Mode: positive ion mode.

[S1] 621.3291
m/z 86.0965 | 5 (C5H12N+); 126.0918 | 3; 140.1074 | 4 (C8H14NO+); 164.0710 | 3; 180.1022 | 6 (C10H14NO2+); 181.0499 | 3; 210.1130 | 4 (C11H16NO3+); 269.1291 | 4 (C16H17N2O2+); 283.1440 | 3; 299.1392 | 38 (C17H19N2O3+); 301.1547 | 6 (C17H21N2O3+); 339.1338 | 3; 343.1654 | 3; 346.1906 | 9; 348.2073 | 6 (C22H26N3O+); 359.1594 | 4; 373.1759 | 100 (C20H25N2O5+); 374.1793 | 11; 392.1970 | 6 (C23H26N3O3+); 406.2129 | 8 (C24H28N3O3+); 421.2357 | 4; 464.2193 | 17 (C26H30N3O5+); 465.2259 | 10 (C26H31N3O5+•); 466.2334 | 34 (C26H32N3O5+); 467.2399 | 4; 497.2508 | 3; 499.2659 | 4; 591.3168 | 6 (C33H43N4O6+ (loss of CH2O))
What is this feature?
Best ion formula, uncertain: C34H45N4O7+. RT = 201 s

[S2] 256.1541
m/z 81.0701 | 23 (C6H9+); 86.0601 | 64 (C4H8NO+); 89.0597 | 42 (C4H9O2+); 93.0699 | 24 (C7H9+); 95.0855 | 77 (C7H11+); 99.0442 | 26 (C5H7O2+); 101.0600 | 20 (C5H9O2+); 104.0707 | 27 (C4H10NO2+); 107.0856 | 41 (C8H11+); 109.1013 | 27 (C8H13+); 111.0807 | 22 (C7H11O+); 119.0857 | 26 (C9H11+); 121.1014 | 26 (C9H13+); 123.0808 | 22 (C8H11O+); 133.0862 | 23 (C6H13O3+); 133.1018 | 18 (C10H13+); 135.0808 | 21 (C9H11O+); 137.0965 | 35 (C9H13O+); 141.0914 | 33 (C8H13O2+); 149.0599 | 58; 150.0636 | 20; 155.1068 | 81 (C9H15O2+); 167.0856 | 100 (C13H11+ (loss of H11NO4)); 169.0861 | 81 (C9H13O3+ (loss of C4H9NO)); 170.0892 | 21; 192.1385 | 33 (C12H18NO+ (loss of CH2O2 + H2O)); 220.1329 | 47 (C13H18NO2+ (loss of 2 H2O)); 239.1494 | 31
Which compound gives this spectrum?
Best ion formula, uncertain: C13H22NO4+. RT = 201 s

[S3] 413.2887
m/z 81.0700 | 42 (C6H9+); 85.0650 | 29 (C5H9O+); 93.0699 | 28 (C7H9+); 95.0856 | 47 (C7H11+); 99.0442 | 38 (C5H7O2+); 99.0806 | 29 (C6H11O+); 107.0492 | 90 (C7H7O+); 107.0857 | 39 (C8H11+); 109.0650 | 36 (C7H9O+); 109.1014 | 29 (C8H13+); 121.1013 | 27 (C9H13+); 123.0807 | 33 (C8H11O+); 125.0963 | 100 (C8H13O+); 127.0757 | 40 (C7H11O2+); 127.1120 | 52 (C8H15O+); 135.0808 | 29 (C9H11O+); 137.0965 | 27 (C9H13O+); 145.1013 | 30 (C11H13+); 147.1170 | 27 (C11H15+); 149.0961 | 43 (C10H13O+); 154.0863 | 59; 155.1066 | 45 (C9H15O2+); 166.0865 | 67; 209.1178 | 42 (C12H17O3+); 260.1283 | 56; 272.1279 | 35; 290.1021 | 51; 291.1708 | 30
Best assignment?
Best ion formula, uncertain: C23H41O6+. Another ion of the same compound would help confirm this. RT = 202 s

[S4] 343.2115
m/z 55.0547 | 11 (C4H7+); 59.0496 | 100 (C3H7O+); 71.0494 | 10 (C4H7O+); 81.0700 | 13 (C6H9+); 83.0493 | 13 (C5H7O+); 83.0857 | 10 (C6H11+); 89.0597 | 17 (C4H9O2+); 95.0491 | 12 (C6H7O+); 95.0856 | 10 (C7H11+); 99.0441 | 19 (C5H7O2+); 107.0857 | 15 (C8H11+); 109.0649 | 12 (C7H9O+); 110.0601 | 11; 121.1013 | 9 (C9H13+); 123.0807 | 13 (C8H11O+); 124.0759 | 11; 125.0838 | 22; 125.0964 | 13 (C8H13O+); 126.0915 | 14; 127.0756 | 20 (C7H11O2+); 133.0861 | 11 (C6H13O3+); 137.0964 | 10 (C9H13O+); 139.0757 | 9 (C8H11O2+); 149.0962 | 10 (C10H13O+); 273.1844 | 9; 291.1956 | 17; 301.1907 | 11; 324.1299 | 16
Annotation?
Best ion formula, uncertain: C18H31O6+. RT = 202 s

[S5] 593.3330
m/z 271.1440 | 3; 285.1598 | 8 (C17H21N2O2+); 343.1653 | 41 (C19H23N2O4+); 344.1727 | 100 (C19H24N2O4+•); 345.1769 | 21; 468.2495 | 5 (C26H34N3O5+); 469.2558 | 4; 593.3332 | 7 (C33H45N4O6+ precursor)
Which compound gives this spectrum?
Ion C33H45N4O6+, likely [M+H]+ of C33H44N4O6; structure open. Likely class: Tetrapyrroles and derivatives. RT = 203 s.
Chance of each structure for C33H44N4O6 [M+H]+: CCC1=C(C)C(Cc2[nH]c(C=C3N=C(CC4NC(=O)C(C)C4CC)C(C)=C3CCC(=O)O)c(CCC(=O)O)c2C)NC1=O (in silico), p=0.16 | not listed, p=0.84

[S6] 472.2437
m/z 124.0759 | 6 (C7H10NO+); 168.0656 | 6 (C8H10NO3+); 180.1021 | 100 (C10H14NO2+); 181.1054 | 11; 303.1703 | 18 (C17H23N2O3+); 304.1737 | 4; 347.1602 | 21 (C18H23N2O5+); 348.1636 | 4
What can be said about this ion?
Best ion formula, uncertain: C25H34N3O6+. This scan alone may not settle the call. RT = 204 s

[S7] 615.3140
m/z 146.0579 | 4 (C7H9NNaO+); 148.0735 | 18 (C7H11NNaO+); 167.0856 | 100 (C13H11+); 168.0891 | 6; 190.0843 | 16 (C9H13NNaO2+); 202.0843 | 45 (C10H13NNaO2+); 203.0880 | 3; 256.1693 | 8 (C17H22NO+); 281.1625 | 5 (C16H22N2NaO+); 313.1518 | 6; 315.1678 | 10 (C16H24N2NaO3+); 325.1522 | 6 (C17H22N2NaO3+); 327.1681 | 4; 365.1476 | 3; 366.1543 | 7; 367.1623 | 3; 492.2473 | 3; 615.3145 | 5 (C33H44N4NaO6+ precursor)
Best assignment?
Tentatively Urobilinogen, CCC1=C(C)C(Cc2[nH]c(Cc3[nH]c(CC4NC(=O)C(C)=C4CC)c(C)c3CCC(=O)O)c(CCC(=O)O)c2C)NC1=O (C33H44N4O6, [M+Na]+). RT = 204 s.
Chance of each structure for C33H44N4O6 [M+Na]+: Urobilinogen, CCC1=C(C)C(Cc2[nH]c(Cc3[nH]c(CC4NC(=O)C(C)=C4CC)c(C)c3CCC(=O)O)c(CCC(=O)O)c2C)NC1=O, p=0.57 | CCC1=C(C)C(Cc2[nH]c(Cc3[nH]c(CC4NC(=O)C(CC)=C4C)c(C)c3CCC(=O)O)c(CCC(=O)O)c2C)NC1=O, p=0.04 | not listed, p=0.39

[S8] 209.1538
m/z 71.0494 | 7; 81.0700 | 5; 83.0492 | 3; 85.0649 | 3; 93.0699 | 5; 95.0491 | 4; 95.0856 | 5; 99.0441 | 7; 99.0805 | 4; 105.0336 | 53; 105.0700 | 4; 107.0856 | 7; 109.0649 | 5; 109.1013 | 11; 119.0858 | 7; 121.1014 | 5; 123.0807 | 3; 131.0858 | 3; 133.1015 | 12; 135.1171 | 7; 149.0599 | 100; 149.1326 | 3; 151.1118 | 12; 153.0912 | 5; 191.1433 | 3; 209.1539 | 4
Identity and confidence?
Ion C13H21O2+, likely [M+H]+ of C13H20O2; structure open. Much of the strong signal is not assigned to this ion. RT = 208 s

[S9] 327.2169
m/z 59.0496 | 40 (C3H7O+); 71.0494 | 47 (C4H7O+); 81.0700 | 52 (C6H9+); 83.0493 | 47 (C5H7O+); 85.0649 | 42 (C5H9O+); 93.0699 | 54 (C7H9+); 95.0492 | 38 (C6H7O+); 95.0855 | 59 (C7H11+); 99.0441 | 40 (C5H7O2+); 105.0699 | 41 (C8H9+); 107.0856 | 83 (C8H11+); 109.0649 | 44 (C7H9O+); 109.1013 | 37 (C8H13+); 119.0858 | 38 (C9H11+); 121.1014 | 37 (C9H13+); 123.0807 | 75 (C8H11O+); 125.0964 | 100 (C8H13O+); 127.0756 | 55 (C7H11O2+); 127.1120 | 88 (C8H15O+); 133.1014 | 51 (C10H13+); 143.1069 | 47 (C8H15O2+); 149.0964 | 37 (C10H13O+); 153.0912 | 45 (C9H13O2+); 155.1067 | 45 (C9H15O2+); 183.1020 | 65 (C10H15O3+); 202.0842 | 58; 209.1537 | 52 (C13H21O2+); 291.1954 | 64 (C18H27O3+ (loss of 2 H2O))
What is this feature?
Ion C18H31O5+, likely [M+H]+ of C18H30O5; structure open. RT = 209 s

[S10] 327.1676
m/z 71.0494 | 10 (C4H7O+); 81.0700 | 8 (C6H9+); 83.0493 | 10 (C5H7O+); 93.0699 | 9 (C7H9+); 95.0492 | 11 (C6H7O+); 95.0856 | 15 (C7H11+); 99.0441 | 13 (C5H7O2+); 99.0805 | 8 (C6H11O+); 105.0700 | 11 (C8H9+); 107.0857 | 14 (C8H11+); 109.0650 | 12 (C7H9O+); 109.1013 | 14 (C8H13+); 119.0859 | 10 (C9H11+); 121.1013 | 10 (C9H13+); 123.0806 | 19 (C8H11O+); 125.0964 | 16 (C8H13O+); 127.0756 | 16 (C7H11O2+); 127.1120 | 16 (C8H15O+); 133.1014 | 10 (C10H13+); 137.0965 | 9 (C9H13O+); 149.0964 | 8 (C10H13O+); 153.0911 | 9 (C9H13O2+); 155.1069 | 13 (C9H15O2+); 202.0843 | 53 (C10H13NNaO2+); 209.1539 | 13 (C13H21O2+); 273.1849 | 9; 291.1959 | 21; 327.1678 | 100 (C17H24N2NaO3+ precursor)
Identity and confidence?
Best ion formula, uncertain: C17H24N2NaO3+. Another ion of the same compound would help confirm this. RT = 212 s

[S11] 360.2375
m/z 55.0547 | 19 (C4H7+); 59.0496 | 62 (C3H7O+); 71.0494 | 28 (C4H7O+); 81.0700 | 30 (C6H9+); 83.0492 | 29 (C5H7O+); 85.0285 | 54 (C4H5O2+); 85.0649 | 20 (C5H9O+); 93.0699 | 36 (C7H9+); 95.0491 | 19 (C6H7O+); 95.0855 | 31 (C7H11+); 97.0649 | 26 (C6H9O+); 99.0441 | 42 (C5H7O2+); 101.0598 | 26 (C5H9O2+); 107.0856 | 40 (C8H11+); 109.0650 | 23 (C7H9O+); 109.1013 | 32 (C8H13+); 119.0857 | 19 (C9H11+); 121.1014 | 24 (C9H13+); 123.0806 | 32 (C8H11O+); 125.0964 | 54 (C8H13O+); 133.1014 | 21 (C10H13+); 137.0964 | 19 (C9H13O+); 143.1069 | 21 (C8H15O2+); 234.1127 | 30; 236.1281 | 100; 273.1848 | 21; 289.1800 | 21 (C18H25O3+ (loss of H9NO3)); 307.1904 | 20 (C18H27O4+ (loss of 2 H2O + NH3))
What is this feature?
Ion C18H34NO6+, likely [M+NH4]+ of C18H30O6; structure open. RT = 213 s

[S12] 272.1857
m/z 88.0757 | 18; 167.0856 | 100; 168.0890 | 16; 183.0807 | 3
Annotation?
Best ion formula, uncertain: C14H26NO4+. Much of the strong signal is not assigned to this ion. RT = 213 s

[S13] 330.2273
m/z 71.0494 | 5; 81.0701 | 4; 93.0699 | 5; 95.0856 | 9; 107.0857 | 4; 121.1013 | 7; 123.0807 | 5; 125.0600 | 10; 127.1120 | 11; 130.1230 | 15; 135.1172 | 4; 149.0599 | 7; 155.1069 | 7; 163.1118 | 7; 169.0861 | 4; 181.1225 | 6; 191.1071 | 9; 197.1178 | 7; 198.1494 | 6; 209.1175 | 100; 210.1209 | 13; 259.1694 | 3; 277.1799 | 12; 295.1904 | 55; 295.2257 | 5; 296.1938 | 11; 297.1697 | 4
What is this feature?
Ion C17H32NO5+, likely [M+NH4]+ of C17H28O5; structure open. Much of the strong signal is not assigned to this ion. RT = 214 s

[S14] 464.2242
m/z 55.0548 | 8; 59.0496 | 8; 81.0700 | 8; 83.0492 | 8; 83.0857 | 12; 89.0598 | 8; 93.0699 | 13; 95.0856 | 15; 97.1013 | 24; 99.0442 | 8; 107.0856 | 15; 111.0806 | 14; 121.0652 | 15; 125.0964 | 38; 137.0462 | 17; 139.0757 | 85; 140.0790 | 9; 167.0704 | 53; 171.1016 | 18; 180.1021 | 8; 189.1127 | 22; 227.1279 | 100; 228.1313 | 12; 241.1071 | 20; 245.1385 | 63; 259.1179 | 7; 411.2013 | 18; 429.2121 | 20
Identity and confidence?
Small ions: 171.1016 C9H15O3+, 139.0757 C8H11O2+, 137.0462 C5H5N4O+, 125.0964 C8H13O+, 121.0652 C8H9O+, 111.0806 C7H11O+, 107.0856 C8H11+, 99.0442 C5H7O2+, 97.1013 C7H13+, 95.0856 C7H11+, 93.0699 C7H9+, 89.0598 C4H9O2+, 83.0857 C6H11+, 83.0492 C5H7O+, 81.0700 C6H9+, 59.0496 C3H7O+, 55.0548 C4H7+. Formula candidates: C19H34N3O10+ (89% of fragment height). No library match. RT = 215 s

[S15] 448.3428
m/z 55.0547 | 9 (C4H7+); 59.0496 | 10 (C3H7O+); 71.0495 | 6 (C4H7O+); 81.0700 | 8 (C6H9+); 83.0493 | 7 (C5H7O+); 83.0856 | 6 (C6H11+); 93.0699 | 7 (C7H9+); 95.0856 | 7 (C7H11+); 97.0648 | 7 (C6H9O+); 99.0440 | 10 (C5H7O2+); 107.0856 | 13 (C8H11+); 109.0651 | 7 (C7H9O+); 109.1013 | 8 (C8H13+); 121.1015 | 7 (C9H13+); 123.0807 | 6 (C8H11O+); 125.0963 | 8 (C8H13O+); 128.0709 | 11 (C6H10NO2+); 133.1015 | 7 (C10H13+); 135.0808 | 6 (C9H11O+); 145.1015 | 7 (C11H13+); 161.1325 | 8 (C12H17+); 255.2110 | 9 (C19H27+); 273.2216 | 16 (C19H29O+); 283.1695 | 7; 317.1579 | 10; 430.3317 | 100 (C27H44NO3+ (loss of H2O)); 431.3358 | 34; 448.3418 | 17 (C27H46NO4+ precursor)
What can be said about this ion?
Best ion formula, uncertain: C27H46NO4+. RT = 216 s

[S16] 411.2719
m/z 59.0496 | 7 (C3H7O+); 71.0494 | 8 (C4H7O+); 81.0700 | 7 (C6H9+); 83.0492 | 5 (C5H7O+); 85.0649 | 8 (C5H9O+); 93.0700 | 8 (C7H9+); 95.0855 | 10 (C7H11+); 99.0442 | 10 (C5H7O2+); 107.0856 | 11 (C8H11+); 109.0649 | 8 (C7H9O+); 109.1013 | 7 (C8H13+); 119.0859 | 6 (C9H11+); 121.1013 | 5 (C9H13+); 123.0807 | 6 (C8H11O+); 125.0964 | 12 (C8H13O+); 127.0756 | 5 (C7H11O2+); 127.1120 | 6 (C8H15O+); 133.1013 | 6 (C10H13+); 137.0601 | 12 (C8H9O2+); 137.0964 | 5 (C9H13O+); 143.1067 | 8 (C8H15O2+); 145.1014 | 5 (C11H13+); 147.0806 | 5 (C10H11O+); 149.0961 | 5 (C10H13O+); 151.1120 | 5 (C10H15O+); 288.1229 | 7; 351.2500 | 12 (C19H36NaO4+ (loss of C2H4O2)); 411.2716 | 100 (C21H40NaO6+ precursor)
Best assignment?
Ion C21H40NaO6+, likely [M+Na]+ of C21H40O6; structure open. Another ion of the same compound would help confirm this. RT = 216 s

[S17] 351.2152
m/z 81.0700 | 8 (C6H9+); 93.0700 | 8 (C7H9+); 95.0856 | 8 (C7H11+); 99.0441 | 9 (C5H7O2+); 107.0855 | 6 (C8H11+); 109.0650 | 6 (C7H9O+); 111.0806 | 5 (C7H11O+); 119.0858 | 5 (C9H11+); 121.1014 | 5 (C9H13+); 122.0967 | 9; 123.0806 | 5 (C8H11O+); 127.0757 | 7 (C7H11O2+); 133.1016 | 8 (C10H13+); 135.0809 | 6 (C9H11O+); 137.0601 | 18 (C8H9O2+); 137.0964 | 5 (C9H13O+); 153.0911 | 7 (C9H13O2+); 164.1071 | 5; 177.0915 | 7 (C11H13O2+); 180.1021 | 12; 182.1179 | 32; 211.1332 | 5 (C12H19O3+); 233.1286 | 15; 247.1806 | 7; 291.1343 | 11; 307.2016 | 11; 333.2049 | 6 (C18H30NaO4+ (loss of H2O)); 351.2143 | 100 (C18H32NaO5+ precursor)
What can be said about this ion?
Best ion formula, uncertain: C18H32NaO5+. RT = 217 s

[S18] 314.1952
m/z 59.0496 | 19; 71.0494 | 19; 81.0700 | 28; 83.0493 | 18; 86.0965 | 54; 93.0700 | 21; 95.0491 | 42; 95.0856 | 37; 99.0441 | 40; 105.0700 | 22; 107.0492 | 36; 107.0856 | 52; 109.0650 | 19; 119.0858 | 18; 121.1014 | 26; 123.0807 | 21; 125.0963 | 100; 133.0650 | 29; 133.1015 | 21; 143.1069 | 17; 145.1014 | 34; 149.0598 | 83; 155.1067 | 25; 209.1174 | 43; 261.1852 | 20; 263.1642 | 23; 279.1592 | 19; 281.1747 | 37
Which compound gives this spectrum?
Precursor loses H2O + NH3 to 279.1592. Small ions: 155.1067 C9H15O2+, 145.1014 C11H13+, 143.1069 C8H15O2+, 133.1015 C10H13+, 125.0963 C8H13O+, 123.0807 C8H11O+, 121.1014 C9H13+, 119.0858 C9H11+, 109.0650 C7H9O+, 107.0856 C8H11+, 107.0492 C7H7O+, 105.0700 C8H9+, 99.0441 C5H7O2+, 95.0856 C7H11+, 95.0491 C6H7O+, 93.0700 C7H9+, 86.0965 C5H12N+, 83.0493 C5H7O+, 81.0700 C6H9+, 71.0494 C4H7O+, 59.0496 C3H7O+. Formula: undetermined. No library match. RT = 218 s

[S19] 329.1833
m/z 67.0546 | 4 (C5H7+); 71.0494 | 5 (C4H7O+); 81.0700 | 8 (C6H9+); 83.0856 | 6 (C6H11+); 93.0699 | 3; 95.0855 | 5 (C7H11+); 109.1013 | 3; 121.1014 | 4 (C9H13+); 123.1170 | 6 (C9H15+); 127.1119 | 4; 144.1385 | 10 (C8H18NO+); 149.0599 | 5 (C9H9O2+); 156.1748 | 5 (C10H22N+); 158.1539 | 100 (C9H20NO+); 159.1573 | 4; 184.1336 | 10 (C10H18NO2+); 202.1441 | 6 (C10H20NO3+); 209.1174 | 23 (C12H17O3+); 277.1802 | 3; 295.1905 | 14; 295.2267 | 11; 312.2532 | 6; 329.1835 | 20 (C17H26N2NaO3+ precursor)
What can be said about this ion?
Best ion formula, uncertain: C17H26N2NaO3+. Another ion of the same compound would help confirm this. RT = 220 s

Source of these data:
Organism: Homo sapiens
Mass spectrometer: Q Exactive
Study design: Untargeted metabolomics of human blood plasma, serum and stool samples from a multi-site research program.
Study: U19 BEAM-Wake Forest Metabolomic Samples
